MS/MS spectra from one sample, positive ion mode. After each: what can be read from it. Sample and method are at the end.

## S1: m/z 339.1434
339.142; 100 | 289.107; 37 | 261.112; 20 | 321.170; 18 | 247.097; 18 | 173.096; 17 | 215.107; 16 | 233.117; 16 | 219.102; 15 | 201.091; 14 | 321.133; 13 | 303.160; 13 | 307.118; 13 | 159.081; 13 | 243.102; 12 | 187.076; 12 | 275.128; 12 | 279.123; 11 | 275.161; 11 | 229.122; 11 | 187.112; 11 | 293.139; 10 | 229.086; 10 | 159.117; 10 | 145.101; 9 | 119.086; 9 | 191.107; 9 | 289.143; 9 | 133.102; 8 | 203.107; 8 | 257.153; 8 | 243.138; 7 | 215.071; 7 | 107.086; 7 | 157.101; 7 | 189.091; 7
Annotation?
Neutral losses: H2O to 321.133, CH4O to 307.118, CH2O2 + H2O to 275.128, C6H12O6 to 159.081. Fragments with one fitting formula: 159.117 C12H15+, 157.101 C12H13+, 145.101 C11H13+, 133.102 C10H13+, 119.086 C9H11+, 107.086 C8H11+. It comes off at 386 s.

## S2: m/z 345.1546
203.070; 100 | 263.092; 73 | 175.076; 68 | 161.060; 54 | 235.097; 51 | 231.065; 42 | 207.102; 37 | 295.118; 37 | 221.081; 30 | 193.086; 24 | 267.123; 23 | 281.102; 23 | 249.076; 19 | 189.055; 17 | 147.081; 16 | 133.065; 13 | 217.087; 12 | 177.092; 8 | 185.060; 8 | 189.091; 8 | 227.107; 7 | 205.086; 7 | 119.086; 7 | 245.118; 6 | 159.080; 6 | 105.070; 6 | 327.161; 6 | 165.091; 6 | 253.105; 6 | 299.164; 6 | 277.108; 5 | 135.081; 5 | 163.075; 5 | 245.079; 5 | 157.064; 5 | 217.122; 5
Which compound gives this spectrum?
Likely formula C16H24O8 ([M+H]+, ion C16H25O8+). Likely class: Carboxylic acids and derivatives. It comes off at 387 s.
Peak formulas, by exact mass: 105.070 = C8H9+ | 119.086 = C9H11+ | 133.065 = C9H9O+ | 135.081 = C9H11O+ | 147.081 = C10H11O+ (C6H14O7 lost) | 157.064 = C11H9O+ (C5H16O7 lost) | 159.080 = C11H11O+ (C5H14O7 lost) | 161.060 = C10H9O2+ (C6H16O6 lost) | 163.075 = C10H11O2+ (C6H14O6 lost) | 165.091 = C10H13O2+ (C6H12O6 lost) | 175.076 = C11H11O2+ (C5H14O6 lost) | 177.092 = C11H13O2+ (C5H12O6 lost) | 185.060 = C12H9O2+ (C4H16O6 lost) | 189.055 = C11H9O3+ (C5H16O5 lost) | 189.091 = C12H13O2+ (C4H12O6 lost) | 193.086 = C11H13O3+ (C5H12O5 lost) | 207.102 = C12H15O3+ (C4H10O5 lost) | 217.087 = C13H13O3+ (C3H12O5 lost) | 217.122 = C14H17O2+ (C2H8O6 lost) | 227.107 = C15H15O2+ (CH10O6 lost) | 231.065 = C13H11O4+ (C3H14O4 lost) | 235.097 = C13H15O4+ (C3H10O4 lost) | 245.118 = C15H17O3+ (CH8O5 lost) | 249.076 = C13H13O5+ (C3H12O3 lost) | 263.092 = C14H15O5+ (C2H10O3 lost) | 267.123 = C14H19O5+ (C2H6O3 lost) | 277.108 = C15H17O5+ (CH8O3 lost) | 281.102 = C14H17O6+ (C2H8O2 lost) | 295.118 = C15H19O6+ (CH6O2 lost)

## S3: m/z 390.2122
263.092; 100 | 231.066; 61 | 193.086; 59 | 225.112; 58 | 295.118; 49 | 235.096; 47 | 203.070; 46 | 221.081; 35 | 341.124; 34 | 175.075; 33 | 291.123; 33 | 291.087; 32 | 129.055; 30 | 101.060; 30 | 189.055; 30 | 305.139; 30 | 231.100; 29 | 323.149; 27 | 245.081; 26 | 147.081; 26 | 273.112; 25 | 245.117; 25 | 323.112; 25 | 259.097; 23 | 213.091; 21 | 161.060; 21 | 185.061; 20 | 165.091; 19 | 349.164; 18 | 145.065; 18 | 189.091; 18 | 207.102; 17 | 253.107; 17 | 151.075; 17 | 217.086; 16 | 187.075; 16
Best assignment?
Likely formula C18H28O8 ([M+NH4]+, ion C18H32NO8+). This scan alone may not settle the call. It comes off at 388 s.
Peak formulas, by exact mass: 101.060 = C5H9O2+ | 129.055 = C6H9O3+ | 145.065 = C10H9O+ | 147.081 = C10H11O+ | 151.075 = C9H11O2+ | 161.060 = C10H9O2+ | 165.091 = C10H13O2+ | 175.075 = C11H11O2+ | 185.061 = C12H9O2+ | 187.075 = C12H11O2+ | 189.055 = C11H9O3+ | 189.091 = C12H13O2+ | 193.086 = C11H13O3+ (C7H19NO5 lost) | 203.070 = C12H11O3+ (C6H21NO5 lost) | 207.102 = C12H15O3+ (C6H17NO5 lost) | 213.091 = C14H13O2+ (C4H19NO6 lost) | 225.112 = C12H17O4+ (C6H15NO4 lost) | 245.117 = C15H17O3+ (C3H15NO5 lost) | 259.097 = C15H15O4+ (C3H17NO4 lost) | 273.112 = C16H17O4+ (C2H15NO4 lost) | 291.123 = C16H19O5+ (C2H13NO3 lost) | 295.118 = C15H19O6+ (C3H13NO2 lost) | 305.139 = C17H21O5+ (CH11NO3 lost) | 323.149 = C17H23O6+ (CH9NO2 lost)

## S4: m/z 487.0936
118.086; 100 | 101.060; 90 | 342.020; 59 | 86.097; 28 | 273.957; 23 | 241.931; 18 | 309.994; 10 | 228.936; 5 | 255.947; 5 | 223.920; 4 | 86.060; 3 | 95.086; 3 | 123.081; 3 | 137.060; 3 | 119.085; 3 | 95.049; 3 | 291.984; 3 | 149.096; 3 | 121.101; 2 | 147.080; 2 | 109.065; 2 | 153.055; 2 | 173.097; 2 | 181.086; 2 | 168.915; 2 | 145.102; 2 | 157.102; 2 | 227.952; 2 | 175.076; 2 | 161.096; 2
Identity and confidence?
Fragments with one fitting formula: 118.086 C5H12NO2+, 101.060 C5H9O2+, 86.097 C5H12N+. Commonly read as 86.097 (leucine or isoleucine immonium), though other structures fit. It comes off at 390 s.

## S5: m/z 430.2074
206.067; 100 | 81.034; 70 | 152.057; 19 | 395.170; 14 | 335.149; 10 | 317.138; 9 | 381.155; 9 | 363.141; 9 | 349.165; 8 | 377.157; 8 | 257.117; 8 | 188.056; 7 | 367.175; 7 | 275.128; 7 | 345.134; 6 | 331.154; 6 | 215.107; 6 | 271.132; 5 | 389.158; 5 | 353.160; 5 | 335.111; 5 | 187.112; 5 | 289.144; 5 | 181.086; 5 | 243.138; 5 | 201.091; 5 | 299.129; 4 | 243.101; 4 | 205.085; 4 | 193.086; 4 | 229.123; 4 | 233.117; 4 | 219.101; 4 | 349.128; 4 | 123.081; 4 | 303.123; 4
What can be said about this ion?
Ion formula probably C20H32NO9+. This scan alone may not settle the call. It comes off at 392 s.

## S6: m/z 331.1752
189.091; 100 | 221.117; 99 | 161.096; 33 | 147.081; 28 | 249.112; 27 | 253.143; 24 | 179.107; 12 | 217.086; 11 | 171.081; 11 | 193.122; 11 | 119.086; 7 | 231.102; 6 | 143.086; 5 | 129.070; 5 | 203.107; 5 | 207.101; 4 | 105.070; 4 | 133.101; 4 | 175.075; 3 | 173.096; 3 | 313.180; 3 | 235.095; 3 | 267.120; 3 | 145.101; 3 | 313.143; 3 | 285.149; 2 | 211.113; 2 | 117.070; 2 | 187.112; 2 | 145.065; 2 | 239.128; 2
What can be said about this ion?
Likely formula C16H26O7 ([M+H]+, ion C16H27O7+). It comes off at 401 s.
Peak formulas, by exact mass: 119.086 = C9H11+ | 129.070 = C10H9+ | 143.086 = C11H11+ (C5H16O7 lost) | 147.081 = C10H11O+ (C6H16O6 lost) | 161.096 = C11H13O+ (C5H14O6 lost) | 171.081 = C12H11O+ (C4H16O6 lost) | 179.107 = C11H15O2+ (C5H12O5 lost) | 193.122 = C12H17O2+ (C4H10O5 lost) | 203.107 = C13H15O2+ (C3H12O5 lost) | 217.086 = C13H13O3+ (C3H14O4 lost) | 221.117 = C13H17O3+ (C3H10O4 lost) | 231.102 = C14H15O3+ (C2H12O4 lost) | 249.112 = C14H17O4+ (C2H10O3 lost) | 253.143 = C14H21O4+ (C2H6O3 lost)

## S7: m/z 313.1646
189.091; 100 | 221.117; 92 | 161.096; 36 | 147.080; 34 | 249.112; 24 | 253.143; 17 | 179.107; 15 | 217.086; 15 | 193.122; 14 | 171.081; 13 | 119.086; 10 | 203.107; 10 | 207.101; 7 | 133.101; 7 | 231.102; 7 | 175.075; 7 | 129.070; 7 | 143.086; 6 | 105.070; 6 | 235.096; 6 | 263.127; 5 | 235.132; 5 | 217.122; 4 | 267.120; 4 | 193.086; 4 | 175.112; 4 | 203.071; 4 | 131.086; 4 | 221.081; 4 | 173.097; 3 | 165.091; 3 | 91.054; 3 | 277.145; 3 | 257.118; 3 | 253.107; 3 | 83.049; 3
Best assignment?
Likely formula C16H24O6 ([M+H]+, ion C16H25O6+). It comes off at 403 s.
Peak formulas, by exact mass: 105.070 = C8H9+ | 119.086 = C9H11+ (C7H14O6 lost) | 129.070 = C10H9+ (C6H16O6 lost) | 133.101 = C10H13+ (C6H12O6 lost) | 143.086 = C11H11+ (C5H14O6 lost) | 147.080 = C10H11O+ (C6H14O5 lost) | 161.096 = C11H13O+ (C5H12O5 lost) | 171.081 = C12H11O+ (C4H14O5 lost) | 175.112 = C12H15O+ (C4H10O5 lost) | 179.107 = C11H15O2+ (C5H10O4 lost) | 193.086 = C11H13O3+ (C5H12O3 lost) | 193.122 = C12H17O2+ (C4H8O4 lost) | 203.107 = C13H15O2+ (C3H10O4 lost) | 207.101 = C12H15O3+ (C4H10O3 lost) | 217.086 = C13H13O3+ (C3H12O3 lost) | 217.122 = C14H17O2+ (C2H8O4 lost) | 221.117 = C13H17O3+ (C3H8O3 lost) | 231.102 = C14H15O3+ (C2H10O3 lost) | 235.096 = C13H15O4+ (C3H10O2 lost) | 235.132 = C14H19O3+ (C2H6O3 lost) | 249.112 = C14H17O4+ (C2H8O2 lost) | 253.143 = C14H21O4+ (C2H4O2 lost) | 263.127 = C15H19O4+ (CH6O2 lost)

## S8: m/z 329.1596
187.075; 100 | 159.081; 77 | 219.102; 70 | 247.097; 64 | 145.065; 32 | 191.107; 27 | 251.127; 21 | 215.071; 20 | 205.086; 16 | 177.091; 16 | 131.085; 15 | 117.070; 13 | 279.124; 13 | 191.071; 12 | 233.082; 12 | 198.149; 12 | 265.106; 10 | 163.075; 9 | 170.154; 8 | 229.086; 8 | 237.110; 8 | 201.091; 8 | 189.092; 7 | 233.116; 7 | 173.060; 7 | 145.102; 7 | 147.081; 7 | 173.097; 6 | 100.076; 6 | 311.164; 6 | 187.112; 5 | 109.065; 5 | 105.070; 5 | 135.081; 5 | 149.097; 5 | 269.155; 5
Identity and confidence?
Likely formula C16H24O7 ([M+H]+, ion C16H25O7+). It comes off at 408 s.
Peak formulas, by exact mass: 105.070 = C8H9+ | 109.065 = C7H9O+ | 117.070 = C9H9+ | 131.085 = C10H11+ (C6H14O7 lost) | 135.081 = C9H11O+ (C7H14O6 lost) | 145.065 = C10H9O+ (C6H16O6 lost) | 145.102 = C11H13+ (C5H12O7 lost) | 147.081 = C10H11O+ (C6H14O6 lost) | 149.097 = C10H13O+ (C6H12O6 lost) | 159.081 = C11H11O+ (C5H14O6 lost) | 163.075 = C10H11O2+ (C6H14O5 lost) | 173.060 = C11H9O2+ (C5H16O5 lost) | 173.097 = C12H13O+ (C4H12O6 lost) | 177.091 = C11H13O2+ (C5H12O5 lost) | 187.112 = C13H15O+ (C3H10O6 lost) | 191.107 = C12H15O2+ (C4H10O5 lost) | 201.091 = C13H13O2+ (C3H12O5 lost) | 215.071 = C13H11O3+ (C3H14O4 lost) | 219.102 = C13H15O3+ (C3H10O4 lost) | 229.086 = C14H13O3+ (C2H12O4 lost) | 233.082 = C13H13O4+ (C3H12O3 lost) | 233.116 = C14H17O3+ (C2H8O4 lost) | 247.097 = C14H15O4+ (C2H10O3 lost) | 251.127 = C14H19O4+ (C2H6O3 lost) | 279.124 = C15H19O5+ (CH6O2 lost)

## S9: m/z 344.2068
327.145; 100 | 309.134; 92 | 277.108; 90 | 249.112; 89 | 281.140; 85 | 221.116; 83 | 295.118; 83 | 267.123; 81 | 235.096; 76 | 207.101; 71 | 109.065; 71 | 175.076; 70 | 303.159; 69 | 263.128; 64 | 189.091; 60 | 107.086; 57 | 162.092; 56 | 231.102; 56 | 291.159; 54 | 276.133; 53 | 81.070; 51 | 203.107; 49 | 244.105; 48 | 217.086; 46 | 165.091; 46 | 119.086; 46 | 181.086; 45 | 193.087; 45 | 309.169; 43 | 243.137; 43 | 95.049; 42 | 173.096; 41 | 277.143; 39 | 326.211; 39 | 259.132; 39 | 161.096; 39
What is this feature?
Ion formula C17H30NO6+; adduct and structure open. This scan alone may not settle the call. It comes off at 412 s.
Peak formulas, by exact mass: 81.070 = C6H9+ | 95.049 = C6H7O+ | 107.086 = C8H11+ | 109.065 = C7H9O+ | 119.086 = C9H11+ | 161.096 = C11H13O+ (C6H17NO5 lost) | 162.092 = C10H12NO+ (C7H18O5 lost) | 165.091 = C10H13O2+ (C7H17NO4 lost) | 173.096 = C12H13O+ (C5H17NO5 lost) | 175.076 = C11H11O2+ (C6H19NO4 lost) | 181.086 = C10H13O3+ (C7H17NO3 lost) | 189.091 = C12H13O2+ (C5H17NO4 lost) | 231.102 = C14H15O3+ (C3H15NO3 lost) | 243.137 = C16H19O2+ (CH11NO4 lost) | 249.112 = C14H17O4+ (C3H13NO2 lost) | 263.128 = C15H19O4+ (C2H11NO2 lost) | 267.123 = C14H19O5+ (C3H11NO lost) | 277.143 = C16H21O4+ (CH9NO2 lost) | 291.159 = C17H23O4+ (2 H2O + NH3 lost)

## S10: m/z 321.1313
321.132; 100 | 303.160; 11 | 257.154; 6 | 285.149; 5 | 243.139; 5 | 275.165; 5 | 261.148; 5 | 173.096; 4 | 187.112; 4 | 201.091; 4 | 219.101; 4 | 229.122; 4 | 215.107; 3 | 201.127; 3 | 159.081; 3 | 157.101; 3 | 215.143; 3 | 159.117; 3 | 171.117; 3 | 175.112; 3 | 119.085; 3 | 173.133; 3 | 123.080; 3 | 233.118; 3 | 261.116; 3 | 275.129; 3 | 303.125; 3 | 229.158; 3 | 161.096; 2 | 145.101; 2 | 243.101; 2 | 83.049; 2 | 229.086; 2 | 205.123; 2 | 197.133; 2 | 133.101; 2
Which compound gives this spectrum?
Fragments with one fitting formula: 171.117 C13H15+, 159.117 C12H15+, 157.101 C12H13+, 145.101 C11H13+, 133.101 C10H13+, 123.080 C8H11O+, 119.085 C9H11+, 83.049 C5H7O+. It comes off at 413 s.

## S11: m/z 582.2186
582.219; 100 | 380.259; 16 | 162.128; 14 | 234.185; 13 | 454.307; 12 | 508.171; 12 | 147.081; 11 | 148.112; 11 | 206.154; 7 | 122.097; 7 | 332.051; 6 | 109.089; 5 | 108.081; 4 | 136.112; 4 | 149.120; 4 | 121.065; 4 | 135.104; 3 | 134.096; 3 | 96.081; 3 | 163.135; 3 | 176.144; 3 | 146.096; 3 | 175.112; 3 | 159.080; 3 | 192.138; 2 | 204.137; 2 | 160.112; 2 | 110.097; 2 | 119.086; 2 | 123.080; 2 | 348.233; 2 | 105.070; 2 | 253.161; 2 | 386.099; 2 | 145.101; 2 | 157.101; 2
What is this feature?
Fragments with one fitting formula: 162.128 C11H16N+, 160.112 C11H14N+, 157.101 C12H13+, 148.112 C10H14N+, 146.096 C10H12N+, 145.101 C11H13+, 136.112 C9H14N+, 134.096 C9H12N+, 123.080 C8H11O+, 122.097 C8H12N+, 121.065 C8H9O+, 119.086 C9H11+, 110.097 C7H12N+, 108.081 C7H10N+, 105.070 C8H9+, 96.081 C6H10N+. It comes off at 413 s.

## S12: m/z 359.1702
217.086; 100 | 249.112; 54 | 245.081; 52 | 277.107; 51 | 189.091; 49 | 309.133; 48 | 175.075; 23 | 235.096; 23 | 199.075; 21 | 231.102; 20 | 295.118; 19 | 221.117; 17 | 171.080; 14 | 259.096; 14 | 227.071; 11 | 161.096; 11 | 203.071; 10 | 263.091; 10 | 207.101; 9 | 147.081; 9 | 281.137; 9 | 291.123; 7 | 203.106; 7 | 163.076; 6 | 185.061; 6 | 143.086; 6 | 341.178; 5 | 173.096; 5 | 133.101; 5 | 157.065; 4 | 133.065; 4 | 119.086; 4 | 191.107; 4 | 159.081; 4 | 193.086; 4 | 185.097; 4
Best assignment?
Likely formula C17H26O8 ([M+H]+, ion C17H27O8+). It comes off at 416 s.
Peak formulas, by exact mass: 119.086 = C9H11+ | 133.065 = C9H9O+ | 133.101 = C10H13+ | 143.086 = C11H11+ | 147.081 = C10H11O+ | 157.065 = C11H9O+ | 161.096 = C11H13O+ (C6H14O7 lost) | 163.076 = C10H11O2+ (C7H16O6 lost) | 171.080 = C12H11O+ (C5H16O7 lost) | 173.096 = C12H13O+ (C5H14O7 lost) | 175.075 = C11H11O2+ (C6H16O6 lost) | 185.061 = C12H9O2+ (C5H18O6 lost) | 189.091 = C12H13O2+ (C5H14O6 lost) | 207.101 = C12H15O3+ (C5H12O5 lost) | 221.117 = C13H17O3+ (C4H10O5 lost) | 227.071 = C14H11O3+ (C3H16O5 lost) | 231.102 = C14H15O3+ (C3H12O5 lost) | 245.081 = C14H13O4+ (C3H14O4 lost) | 249.112 = C14H17O4+ (C3H10O4 lost) | 259.096 = C15H15O4+ (C2H12O4 lost) | 263.091 = C14H15O5+ (C3H12O3 lost) | 277.107 = C15H17O5+ (C2H10O3 lost) | 291.123 = C16H19O5+ (CH8O3 lost) | 295.118 = C15H19O6+ (C2H8O2 lost) | 309.133 = C16H21O6+ (CH6O2 lost)

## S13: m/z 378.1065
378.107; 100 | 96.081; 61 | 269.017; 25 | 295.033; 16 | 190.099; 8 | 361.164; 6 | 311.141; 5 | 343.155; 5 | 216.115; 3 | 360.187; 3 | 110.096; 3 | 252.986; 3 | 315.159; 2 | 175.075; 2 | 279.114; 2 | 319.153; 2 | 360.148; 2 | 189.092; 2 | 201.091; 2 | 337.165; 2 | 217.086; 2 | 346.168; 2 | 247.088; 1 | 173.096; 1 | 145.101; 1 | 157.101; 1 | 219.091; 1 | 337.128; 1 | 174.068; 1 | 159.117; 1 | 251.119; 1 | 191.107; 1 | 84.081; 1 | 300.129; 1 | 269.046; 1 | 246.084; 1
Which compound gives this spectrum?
Fragments with one fitting formula: 96.081 C6H10N+. Tentative formulas, best first: C19H19F2NO3P+ (score 0.22, explains 66%). It comes off at 416 s.

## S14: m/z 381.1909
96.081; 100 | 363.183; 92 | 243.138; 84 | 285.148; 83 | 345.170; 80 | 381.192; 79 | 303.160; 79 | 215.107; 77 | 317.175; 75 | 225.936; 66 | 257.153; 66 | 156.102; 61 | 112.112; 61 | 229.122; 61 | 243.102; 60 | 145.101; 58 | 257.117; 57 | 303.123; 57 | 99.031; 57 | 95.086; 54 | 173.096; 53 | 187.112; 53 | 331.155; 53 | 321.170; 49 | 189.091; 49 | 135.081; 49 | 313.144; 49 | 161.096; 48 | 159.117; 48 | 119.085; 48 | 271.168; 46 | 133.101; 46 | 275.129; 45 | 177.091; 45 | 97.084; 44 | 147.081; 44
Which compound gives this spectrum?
Ion formula probably C20H29O7+. It comes off at 417 s.
Peak formulas, by exact mass: 95.086 = C7H11+ | 119.085 = C9H11+ | 133.101 = C10H13+ | 135.081 = C9H11O+ | 145.101 = C11H13+ | 147.081 = C10H11O+ | 159.117 = C12H15+ | 161.096 = C11H13O+ | 173.096 = C12H13O+ | 177.091 = C11H13O2+ | 187.112 = C13H15O+ (C7H14O6 lost) | 189.091 = C12H13O2+ (C8H16O5 lost) | 215.107 = C14H15O2+ (C6H14O5 lost) | 229.122 = C15H17O2+ (C5H12O5 lost) | 243.138 = C16H19O2+ (C4H10O5 lost) | 257.153 = C17H21O2+ (C3H8O5 lost) | 275.129 = C16H19O4+ (C4H10O3 lost) | 285.148 = C18H21O3+ (C2H8O4 lost) | 303.123 = C17H19O5+ (C3H10O2 lost) | 303.160 = C18H23O4+ (C2H6O3 lost) | 313.144 = C19H21O4+ (CH8O3 lost) | 317.175 = C19H25O4+ (CH2O2 + H2O lost) | 321.170 = C18H25O5+ (C2H4O2 lost) | 331.155 = C19H23O5+ (CH6O2 lost) | 345.170 = C20H25O5+ (2 H2O lost) | 381.192 = C20H29O7+ precursor

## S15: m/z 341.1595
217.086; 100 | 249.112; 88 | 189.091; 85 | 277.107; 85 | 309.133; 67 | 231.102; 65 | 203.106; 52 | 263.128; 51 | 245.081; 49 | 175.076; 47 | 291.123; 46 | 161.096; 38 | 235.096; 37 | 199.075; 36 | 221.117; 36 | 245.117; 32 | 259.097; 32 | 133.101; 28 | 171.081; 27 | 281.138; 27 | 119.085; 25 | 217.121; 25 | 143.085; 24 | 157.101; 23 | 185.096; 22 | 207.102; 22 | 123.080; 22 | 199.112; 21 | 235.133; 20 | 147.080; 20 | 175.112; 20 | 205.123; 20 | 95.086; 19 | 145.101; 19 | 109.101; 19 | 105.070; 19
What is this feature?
Likely formula C17H24O7 ([M+H]+, ion C17H25O7+). It comes off at 420 s.
Peak formulas, by exact mass: 95.086 = C7H11+ | 105.070 = C8H9+ | 109.101 = C8H13+ | 119.085 = C9H11+ | 123.080 = C8H11O+ | 133.101 = C10H13+ | 143.085 = C11H11+ (C6H14O7 lost) | 145.101 = C11H13+ (C6H12O7 lost) | 147.080 = C10H11O+ (C7H14O6 lost) | 157.101 = C12H13+ (C5H12O7 lost) | 161.096 = C11H13O+ (C6H12O6 lost) | 171.081 = C12H11O+ (C5H14O6 lost) | 175.076 = C11H11O2+ (C6H14O5 lost) | 175.112 = C12H15O+ (C5H10O6 lost) | 185.096 = C13H13O+ (C4H12O6 lost) | 189.091 = C12H13O2+ (C5H12O5 lost) | 199.112 = C14H15O+ (C3H10O6 lost) | 203.106 = C13H15O2+ (C4H10O5 lost) | 205.123 = C13H17O2+ (C4H8O5 lost) | 207.102 = C12H15O3+ (C5H10O4 lost) | 221.117 = C13H17O3+ (C4H8O4 lost) | 231.102 = C14H15O3+ (C3H10O4 lost) | 235.096 = C13H15O4+ (C4H10O3 lost) | 235.133 = C14H19O3+ (C3H6O4 lost) | 245.081 = C14H13O4+ (C3H12O3 lost) | 245.117 = C15H17O3+ (C2H8O4 lost) | 249.112 = C14H17O4+ (C3H8O3 lost) | 259.097 = C15H15O4+ (C2H10O3 lost) | 263.128 = C15H19O4+ (C2H6O3 lost) | 277.107 = C15H17O5+ (C2H8O2 lost) | 281.138 = C15H21O5+ (C2H4O2 lost) | 291.123 = C16H19O5+ (CH6O2 lost) | 309.133 = C16H21O6+ (CH4O lost)

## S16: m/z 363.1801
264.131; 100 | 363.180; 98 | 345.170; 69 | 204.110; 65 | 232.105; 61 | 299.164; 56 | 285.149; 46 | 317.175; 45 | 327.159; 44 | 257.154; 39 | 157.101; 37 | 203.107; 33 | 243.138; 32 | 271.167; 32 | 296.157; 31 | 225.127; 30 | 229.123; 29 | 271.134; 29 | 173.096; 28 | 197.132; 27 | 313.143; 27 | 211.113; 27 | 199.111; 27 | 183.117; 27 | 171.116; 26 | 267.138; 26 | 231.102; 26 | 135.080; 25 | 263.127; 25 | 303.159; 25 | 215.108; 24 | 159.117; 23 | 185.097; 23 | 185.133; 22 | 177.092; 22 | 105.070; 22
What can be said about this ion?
Likely formula C20H26O6 ([M+H]+, ion C20H27O6+). It comes off at 424 s.
Peak formulas, by exact mass: 105.070 = C8H9+ | 135.080 = C9H11O+ | 157.101 = C12H13+ | 159.117 = C12H15+ | 171.116 = C13H15+ (C7H12O6 lost) | 173.096 = C12H13O+ (C8H14O5 lost) | 177.092 = C11H13O2+ (C9H14O4 lost) | 183.117 = C14H15+ (C6H12O6 lost) | 185.097 = C13H13O+ (C7H14O5 lost) | 185.133 = C14H17+ (C6H10O6 lost) | 197.132 = C15H17+ (C5H10O6 lost) | 203.107 = C13H15O2+ (C7H12O4 lost) | 211.113 = C15H15O+ (C5H12O5 lost) | 215.108 = C14H15O2+ (C6H12O4 lost) | 225.127 = C16H17O+ (C4H10O5 lost) | 229.123 = C15H17O2+ (C5H10O4 lost) | 231.102 = C14H15O3+ (C6H12O3 lost) | 243.138 = C16H19O2+ (C4H8O4 lost) | 257.154 = C17H21O2+ (C3H6O4 lost) | 267.138 = C18H19O2+ (C2H8O4 lost) | 271.134 = C17H19O3+ (C3H8O3 lost) | 285.149 = C18H21O3+ (C2H6O3 lost) | 299.164 = C19H23O3+ (CH2O2 + H2O lost) | 303.159 = C18H23O4+ (C2H4O2 lost) | 313.143 = C19H21O4+ (CH6O2 lost) | 317.175 = C19H25O4+ (CH2O2 lost) | 327.159 = C20H23O4+ (2 H2O lost) | 345.170 = C20H25O5+ (H2O lost) | 363.180 = C20H27O6+ precursor

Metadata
Source given for the study: environmental samples
Acquired on: Q Exactive
Method: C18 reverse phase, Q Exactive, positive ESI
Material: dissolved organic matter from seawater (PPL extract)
Extract: solid phase extraction (PPL), methanol
Project: Lab ETNP 2017 and 2018
